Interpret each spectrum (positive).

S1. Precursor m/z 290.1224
[132.0655,999] (C5H10NO3+)
[244.1178,804] (C11H18NO5+ (CH2O2 lost))
[86.0965,789] (C5H12N+)
[84.0808,663] (C5H10N+)
[180.1017,659] (C10H14NO2+)
[70.0654,624] (C4H8N+)
[72.0810,488] (C4H10N+)
[198.1118,415] (C10H16NO3+ (C2H4O4 lost))
[74.0603,414] (C3H8NO+)
[146.0811,409] (C6H12NO3+)
[120.0807,399] (C8H10N+)
[86.0601,373] (C4H8NO+)
[245.1496,363]
[100.0757,355] (C5H10NO+)
[97.0283,342] (C5H5O2+)
[261.0538,328]
[205.0973,327]
[152.0701,324] (C8H10NO2+)
[237.1473,305]
[126.0549,272] (C6H8NO2+)
[243.0771,260]
[128.0706,257] (C6H10NO2+)
[159.0766,256]
[131.0819,248]
[84.0447,239] (C4H6NO+)
[116.0707,234] (C5H10NO2+)
[132.1019,232] (C6H14NO2+)
[127.0390,222] (C6H7O3+)
Likely formula C12H19NO7 ([M+H]+, ion C12H20NO7+). A better scan would help confirm this. Confidence 0.77. Elutes at 64 s.

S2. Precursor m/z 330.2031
[116.0706,999] (C5H10NO2+)
[86.0965,608] (C5H12N+)
[123.0440,404] (C7H7O2+)
[70.0655,336] (C4H8N+)
[295.0956,317]
[84.0809,252] (C5H10N+)
[88.0215,250]
[187.1443,211] (C9H19N2O2+)
[130.0323,210]
[217.1184,208] (C9H17N2O4+)
[215.1391,208] (C10H19N2O3+)
[114.0662,188] (C4H8N3O+)
[142.1224,162] (C8H16NO+)
[72.0811,148] (C4H10N+)
[158.0269,144]
[243.0647,139]
[242.0573,119]
[278.1016,108]
[283.0954,101]
[173.0594,99] (C11H9O2+)
[313.1083,89]
[61.0112,83]
[236.0919,79]
[161.0598,77] (C10H9O2+)
[74.0603,72] (C3H8NO+)
[199.1077,63] (C9H15N2O3+)
[241.0501,60]
[147.0440,57] (C9H7O2+)
Tentative composition C15H28N3O5+. A better scan would help confirm this. Confidence 0.76. Elutes at 64 s.

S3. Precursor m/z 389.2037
[86.0965,999] (C5H12N+)
[132.1020,727] (C6H14NO2+)
[84.0446,493] (C4H6NO+)
[84.0809,490] (C5H10N+)
[212.1028,434] (C9H14N3O3+)
[371.1926,388] (C16H27N4O6+ (H2O lost))
[116.0706,359] (C5H10NO2+)
[70.0653,355] (C4H8N+)
[72.0811,343] (C4H10N+)
[310.2102,338]
[263.1026,322] (C13H15N2O4+)
[130.0862,271] (C6H12NO2+)
[240.0995,264]
[241.0814,263] (C10H13N2O5+)
[129.0657,220] (C5H9N2O2+)
[195.0760,203] (C9H11N2O3+)
[102.0550,173] (C4H8NO2+)
[83.0606,171] (C4H7N2+)
[258.1079,153] (C10H16N3O5+)
[213.0870,141] (C9H13N2O4+)
[114.0664,138] (C4H8N3O+)
[167.0812,87] (C8H11N2O2+)
[197.0918,86] (C9H13N2O3+)
[128.0704,84] (C6H10NO2+)
[101.0708,81] (C4H9N2O+)
[254.1493,79] (C12H20N3O3+)
[130.0496,76] (C5H8NO3+)
[136.0762,74] (C8H10NO+)
Likely formula C16H28N4O7 ([M+H]+, ion C16H29N4O7+). A better scan would help confirm this. Confidence 0.82. Elutes at 63 s.

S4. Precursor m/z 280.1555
[280.1541,999] (C15H22NO4+ (precursor))
[84.0809,811] (C5H10N+)
[120.0807,764] (C8H10N+)
[166.0862,574] (C9H12NO2+)
[180.1015,416] (C10H14NO2+)
[136.0616,397] (C4H10NO4+)
[86.0965,319] (C5H12N+)
[150.1276,302] (C10H16N+)
[162.0408,264]
[101.0598,233] (C5H9O2+)
[130.0861,210] (C6H12NO2+)
[128.1073,207] (C7H14NO+)
[70.0654,196] (C4H8N+)
[88.0394,147] (C3H6NO2+)
[179.0811,141]
[160.0792,140]
[55.0547,138] (C4H7+)
[72.0810,134] (C4H10N+)
[235.1087,117]
[162.0547,117] (C9H8NO2+)
[116.0703,111] (C5H10NO2+)
[175.0863,109]
[200.0699,105] (C12H10NO2+ (C3H12O2 lost))
[136.0753,95] (C8H10NO+)
[195.1128,90]
[87.0440,83] (C4H7O2+)
[246.0747,81]
[181.0967,81]
Tentative composition C15H22NO4+. Confidence 0.74. Elutes at 65 s.

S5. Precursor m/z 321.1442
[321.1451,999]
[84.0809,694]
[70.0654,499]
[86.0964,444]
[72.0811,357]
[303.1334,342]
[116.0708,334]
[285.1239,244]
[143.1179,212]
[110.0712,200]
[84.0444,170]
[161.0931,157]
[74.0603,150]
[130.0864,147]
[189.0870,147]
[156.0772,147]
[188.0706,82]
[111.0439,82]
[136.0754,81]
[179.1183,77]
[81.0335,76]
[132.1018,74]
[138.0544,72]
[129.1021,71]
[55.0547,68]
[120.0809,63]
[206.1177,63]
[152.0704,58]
Mass differences fit H2O to 303.1334, 2 H2O to 285.1239. Candidate ion formulas, none certain: C16H21N2O5+, score 0.80. Top candidate: [M+H]+ of C16H20N2O5. Assuming C16H21N2O5+: assigned ions: 303.1334 C16H19N2O4+, 285.1239 C16H17N2O3+, 206.1177 C12H16NO2+, 189.0870 C7H13N2O4+, 188.0706 C11H10NO2+, 179.1183 C10H15N2O+, 161.0931 C6H13N2O3+, 152.0704 C8H10NO2+, 143.1179 C7H15N2O+, 138.0544 C7H8NO2+, 136.0754 C8H10NO+, 132.1018 C6H14NO2+, 130.0864 C6H12NO2+, 129.1021 C6H13N2O+, 120.0809 C8H10N+, 116.0708 C5H10NO2+, 111.0439 C6H7O2+, 86.0964 C5H12N+, 84.0809 C5H10N+, 84.0444 C4H6NO+, 81.0335 C5H5O+, 74.0603 C3H8NO+, 72.0811 C4H10N+, 70.0654 C4H8N+, 55.0547 C4H7+. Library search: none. Elutes at 61 s.

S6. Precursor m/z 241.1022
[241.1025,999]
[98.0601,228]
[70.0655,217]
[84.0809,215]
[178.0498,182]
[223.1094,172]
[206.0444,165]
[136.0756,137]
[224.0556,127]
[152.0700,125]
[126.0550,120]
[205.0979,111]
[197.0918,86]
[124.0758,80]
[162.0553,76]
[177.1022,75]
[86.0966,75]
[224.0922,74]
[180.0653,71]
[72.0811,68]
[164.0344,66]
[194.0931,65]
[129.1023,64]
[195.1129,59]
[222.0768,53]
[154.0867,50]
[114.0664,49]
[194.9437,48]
Low-mass fragments fit 86.0966 C5H12N+, 84.0809 C5H10N+, 72.0811 C4H10N+, 70.0655 C4H8N+. No confident formula. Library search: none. Elutes at 61 s.

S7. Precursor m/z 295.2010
[206.1175,999] (C12H16NO2+ (C4H11NO lost))
[182.1288,663]
[295.2011,581] (C16H27N2O3+ (precursor))
[114.0662,333]
[84.0809,157] (C5H10N+)
[70.0654,152] (C4H8N+)
[207.1211,143]
[164.0930,122]
[107.0491,121] (C7H7O+)
[86.0965,117] (C5H12N+)
[120.0806,91] (C8H10N+)
[72.0810,61] (C4H10N+)
[183.1328,58]
[149.0597,57] (C9H9O2+)
[112.0867,47]
[148.0039,42]
[147.0441,40] (C9H7O2+)
[250.1074,35]
[100.0758,34]
[84.0446,33]
[156.1027,30]
[116.0706,29]
[166.0863,28]
[130.0861,26]
[115.0696,26]
Composition C16H27N2O3+; not identified further. A better scan would help confirm this. Confidence 0.93. Elutes at 62 s.
Ranked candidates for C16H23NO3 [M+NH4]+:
- Phe-C7:0, CCCCCCC(=O)NC(Cc1ccccc1)C(=O)O, p=0.13
- something else, p=0.87

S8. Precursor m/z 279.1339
[279.1334,999] (C14H19N2O4+ (precursor))
[84.0809,592] (C5H10N+)
[180.1018,371] (C10H14NO2+ (C4H5NO2 lost))
[150.1276,322] (C10H16N+)
[120.0807,241] (C8H10N+)
[130.0862,225] (C6H12NO2+)
[70.0655,214] (C4H8N+)
[101.0599,205] (C5H9O2+)
[179.0813,191] (C9H11N2O2+)
[86.0965,163] (C5H12N+)
[166.0860,161] (C9H12NO2+)
[55.0548,128] (C4H7+)
[72.0811,116] (C4H10N+)
[116.0706,100] (C5H10NO2+)
[188.0701,84] (C11H10NO2+ (C3H9NO2 lost))
[149.0232,74] (C8H5O3+)
[137.0456,73]
[262.1084,70] (C14H16NO4+ (NH3 lost))
[83.0493,67] (C5H7O+)
[251.1750,61]
[107.0490,61] (C7H7O+)
[161.0710,60] (C9H9N2O+)
[86.0601,57] (C4H8NO+)
[84.0445,56] (C4H6NO+)
[158.0601,55] (C10H8NO+)
[261.1241,54] (C14H17N2O3+ (H2O lost))
[115.0368,54]
[173.0706,53] (C10H9N2O+)
Tentative composition C14H19N2O4+. A better scan would help confirm this. Confidence 0.72. Elutes at 63 s.

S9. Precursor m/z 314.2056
[116.0706,999] (C5H10NO2+)
[314.2065,961] (C15H28N3O4+ (precursor))
[72.0811,661] (C4H10N+)
[171.1493,411] (C9H19N2O+)
[110.0712,321] (C5H8N3+)
[70.0655,257] (C4H8N+)
[84.0809,220] (C5H10N+)
[199.1439,172] (C10H19N2O2+)
[268.2012,161] (C14H26N3O2+ (CH2O2 lost))
[236.0919,148]
[123.0442,132] (C7H7O2+)
[156.0767,132] (C6H10N3O2+)
[269.1857,132] (C14H25N2O3+ (CH3NO lost))
[86.0965,122] (C5H12N+)
[295.0957,117]
[278.1029,94]
[208.0976,77]
[268.1658,75] (C13H22N3O3+ (C2H6O lost))
[130.0860,70] (C6H12NO2+)
[95.0606,68] (C5H7N2+)
[209.1282,64] (C11H17N2O2+)
[253.1187,62]
[260.0906,58]
[268.0969,58]
[250.1068,54]
[296.1004,53]
[129.1022,53] (C6H13N2O+)
[210.1117,52] (C11H16NO3+)
Likely formula C15H27N3O4 ([M+H]+, ion C15H28N3O4+). Confidence 0.78. Elutes at 65 s.
Ranked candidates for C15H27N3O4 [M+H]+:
- Val-Val-Pro, CC(C)C(N)C(=O)NC(C(=O)N1CCCC1C(=O)O)C(C)C, p=0.10
- something else, p=0.90

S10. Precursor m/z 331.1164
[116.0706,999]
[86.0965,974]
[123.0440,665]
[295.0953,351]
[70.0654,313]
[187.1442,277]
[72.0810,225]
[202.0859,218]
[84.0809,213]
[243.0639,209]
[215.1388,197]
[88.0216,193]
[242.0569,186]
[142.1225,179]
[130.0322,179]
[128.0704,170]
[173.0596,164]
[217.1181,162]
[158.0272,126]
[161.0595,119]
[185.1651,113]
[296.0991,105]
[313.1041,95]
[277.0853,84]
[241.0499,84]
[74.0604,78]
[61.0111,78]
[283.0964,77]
Mass differences fit 2 H2O to 295.0953. Low-mass fragments fit 116.0706 C5H10NO2+, 86.0965 C5H12N+, 84.0809 C5H10N+, 74.0604 C3H8NO+, 72.0810 C4H10N+, 70.0654 C4H8N+. No confident formula. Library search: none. Elutes at 61 s.

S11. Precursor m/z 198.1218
[198.1243,999] (C9H16N3O2+ (precursor))
[74.0967,387] (C4H12N+)
[84.0809,353] (C5H10N+)
[180.1133,339] (C9H14N3O+ (H2O lost))
[136.0757,299] (C8H10NO+ (CH6N2O lost))
[57.0452,213] (C2H5N2+)
[72.0811,181] (C4H10N+)
[100.0758,168] (C5H10NO+ (C4H6N2O lost))
[180.0653,140]
[93.0700,135] (C7H9+)
[151.0869,133] (C8H11N2O+ (CH5NO lost))
[135.0806,129]
[74.0715,127]
[142.0863,123] (C7H12NO2+ (C2H4N2 lost))
[107.0855,123] (C8H11+ (CH5N3O2 lost))
[174.9855,122]
[125.0025,120]
[86.0966,119] (C5H12N+)
[179.1181,119]
[153.0915,119]
[153.1381,110]
[181.0846,105]
[155.0701,104] (C6H9N3O2+•)
[144.1014,99] (C7H14NO2+ (C2H2N2 lost))
[140.0470,93]
[152.0707,90] (C8H10NO2+ (CH6N2 lost))
[70.0656,84] (C4H8N+)
[87.0442,83] (C4H7O2+)
Likely formula C9H15N3O2 ([M+H]+, ion C9H16N3O2+). Confidence 0.83. Elutes at 66 s.

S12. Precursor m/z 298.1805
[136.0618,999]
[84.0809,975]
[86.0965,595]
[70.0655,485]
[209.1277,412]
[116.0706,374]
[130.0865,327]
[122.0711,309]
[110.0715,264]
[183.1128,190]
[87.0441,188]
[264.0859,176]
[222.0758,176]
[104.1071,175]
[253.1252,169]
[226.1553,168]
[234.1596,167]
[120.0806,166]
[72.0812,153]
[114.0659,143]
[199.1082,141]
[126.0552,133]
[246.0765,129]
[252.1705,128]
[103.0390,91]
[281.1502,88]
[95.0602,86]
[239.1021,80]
Low-mass fragments fit 120.0806 C8H10N+, 116.0706 C5H10NO2+, 104.1071 C5H14NO+, 95.0602 C5H7N2+, 87.0441 C4H7O2+, 86.0965 C5H12N+, 84.0809 C5H10N+, 72.0812 C4H10N+, 70.0655 C4H8N+. No confident formula. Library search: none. Elutes at 66 s.

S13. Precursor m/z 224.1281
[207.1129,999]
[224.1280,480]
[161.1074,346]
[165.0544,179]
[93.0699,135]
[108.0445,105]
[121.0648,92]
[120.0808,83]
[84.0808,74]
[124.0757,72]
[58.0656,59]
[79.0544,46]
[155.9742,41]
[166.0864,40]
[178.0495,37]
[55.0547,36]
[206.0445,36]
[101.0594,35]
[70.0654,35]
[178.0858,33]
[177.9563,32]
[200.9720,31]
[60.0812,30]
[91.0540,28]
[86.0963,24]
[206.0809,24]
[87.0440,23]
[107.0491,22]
Tentative composition C12H18NO3+. A better scan would help confirm this. Much of the strong signal is not assigned to this ion. Elutes at 64 s.

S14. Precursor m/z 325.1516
[166.0612,999] (C7H8N3O2+)
[70.0654,270] (C4H8N+)
[213.1232,190] (C10H17N2O3+)
[84.0809,165] (C5H10N+)
[325.1505,138] (C14H21N4O5+ (precursor))
[116.0704,110] (C5H10NO2+)
[86.0965,110] (C5H12N+)
[120.0558,84] (C6H6N3+)
[167.0641,82]
[130.0863,66] (C6H12NO2+)
[120.0807,58] (C8H10N+)
[72.0810,54] (C4H10N+)
[261.1238,53]
[211.1438,47] (C11H19N2O2+)
[183.1492,47] (C10H19N2O+)
[146.0268,43]
[178.0866,41] (C10H12NO2+)
[130.0974,40] (C5H12N3O+)
[279.1416,38]
[110.0712,35]
[114.0661,35]
[122.0708,34]
[252.1342,22]
[121.0395,21]
[98.0600,21]
Tentative composition C14H21N4O5+. Class: Carboxylic acids and derivatives. Confidence 0.66. Elutes at 65 s.

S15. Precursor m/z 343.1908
[343.1887,999] (C17H23N6O2+ (precursor))
[70.0654,624] (C4H8N+)
[284.1384,470] (C16H18N3O2+ (CH5N3 lost))
[86.0965,314] (C5H12N+)
[130.0651,305] (C9H8N+)
[84.0809,296] (C5H10N+)
[116.0706,258] (C5H10NO2+)
[72.0811,236] (C4H10N+)
[110.0714,216] (C5H8N3+)
[155.0814,197] (C7H11N2O2+)
[298.1759,187]
[213.1232,157] (C8H15N5O2+•)
[156.0767,143] (C6H10N3O2+)
[153.0657,131] (C7H9N2O2+)
[326.1623,116] (C17H20N5O2+ (NH3 lost))
[285.1432,94]
[136.0763,84] (C8H10NO+)
[183.1134,79] (C9H15N2O2+)
[229.1553,75]
[115.0867,74] (C5H11N2O+)
[142.1226,70] (C8H16NO+)
[185.0920,47]
[114.0663,44] (C4H8N3O+)
[170.0598,43] (C11H8NO+)
[128.0704,40] (C6H10NO2+)
[209.1287,39] (C11H17N2O2+)
[132.0808,39] (C9H10N+)
[130.0864,39] (C6H12NO2+)
Likely formula C17H22N6O2 ([M+H]+, ion C17H23N6O2+). Confidence 0.89. Elutes at 66 s.
Ranked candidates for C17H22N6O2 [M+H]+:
- NC(N)=NCCCC1NC(=O)C(Cc2c[nH]c3ccccc23)NC1=O, p=0.50
- something else, p=0.50

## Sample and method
Sample origin: Mus musculus
MS platform: Q Exactive
Study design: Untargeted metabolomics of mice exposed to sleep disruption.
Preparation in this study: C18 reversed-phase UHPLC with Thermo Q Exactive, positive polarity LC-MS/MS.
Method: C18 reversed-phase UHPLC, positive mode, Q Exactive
Treatment: sleep disruption (group not specified)
Strain: C57BL/6N
Title: ONR MouseStudy
